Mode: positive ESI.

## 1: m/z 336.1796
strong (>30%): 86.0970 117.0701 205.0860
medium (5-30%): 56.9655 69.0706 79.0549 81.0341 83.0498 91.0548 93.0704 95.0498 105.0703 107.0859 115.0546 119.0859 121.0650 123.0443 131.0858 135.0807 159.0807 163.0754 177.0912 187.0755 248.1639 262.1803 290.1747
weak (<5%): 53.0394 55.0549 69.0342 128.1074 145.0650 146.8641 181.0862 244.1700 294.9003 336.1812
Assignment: Tentatively CCC(C)C(NC(=O)CC1CCC(=O)C1CC=CCC(=O)O)C(=O)O or a related isomer (C18H27NO6, [M+H-H2O]+). Estimated probability 0.50. It comes off at 9.9 min.
Ranked candidates for C18H27NO6 [M+H-H2O]+: 0.30 CCC(C)C(NC(=O)CC1CCC(=O)C1CC=CCC(=O)O)C(=O)O; 0.70 not listed
Assigned peaks: m/z 336.1812 C18H26NO5+ precursor; m/z 262.1803 C16H24NO2+; m/z 244.1700 C16H22NO+; m/z 205.0860 C12H13O3+; m/z 187.0755 C12H11O2+; m/z 181.0862 C10H13O3+; m/z 177.0912 C11H13O2+; m/z 163.0754 C10H11O2+; m/z 159.0807 C11H11O+; m/z 145.0650 C10H9O+; m/z 135.0807 C9H11O+; m/z 131.0858 C10H11+; m/z 128.1074 C7H14NO+; m/z 123.0443 C7H7O2+; m/z 121.0650 C8H9O+; m/z 119.0859 C9H11+; m/z 117.0701 C9H9+; m/z 115.0546 C9H7+; m/z 107.0859 C8H11+; m/z 105.0703 C8H9+; m/z 95.0498 C6H7O+; m/z 93.0704 C7H9+; m/z 91.0548 C7H7+; m/z 86.0970 C5H12N+; m/z 83.0498 C5H7O+; m/z 81.0341 C5H5O+; m/z 79.0549 C6H7+; m/z 69.0706 C5H9+; m/z 69.0342 C4H5O+; m/z 55.0549 C4H7+; m/z 53.0394 C4H5+

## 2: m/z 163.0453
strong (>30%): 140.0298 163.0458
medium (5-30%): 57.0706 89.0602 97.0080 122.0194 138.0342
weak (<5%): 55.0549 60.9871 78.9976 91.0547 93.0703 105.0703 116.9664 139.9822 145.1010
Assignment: No formula scored well. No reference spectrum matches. It comes off at 10.6 min.

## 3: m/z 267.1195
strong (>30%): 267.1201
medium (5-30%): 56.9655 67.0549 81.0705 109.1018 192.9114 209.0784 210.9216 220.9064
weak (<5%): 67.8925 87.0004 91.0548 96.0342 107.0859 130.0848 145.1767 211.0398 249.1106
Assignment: Tentative composition C12H20NaO5+. Estimated probability 0.61. It comes off at 10.7 min.
Assigned peaks: m/z 267.1201 C12H20NaO5+ precursor; m/z 249.1106 C12H18NaO4+; m/z 209.0784 C9H14NaO4+; m/z 109.1018 C8H13+; m/z 107.0859 C8H11+; m/z 91.0548 C7H7+; m/z 81.0705 C6H9+; m/z 67.0549 C5H7+

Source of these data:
Species: Arabidopsis thaliana
Instrument: Q Exactive
Sample: extract: methanol-water (1:1); treatment: wounding; setting: ambient light; method: C18 reverse phase, positive ESI, Q Exactive; time: 3 h after wounding; genotype: sulfotransferase 2a mutant; material: leaves
Data set: Athaliana WT mutant 0-6h positive mode
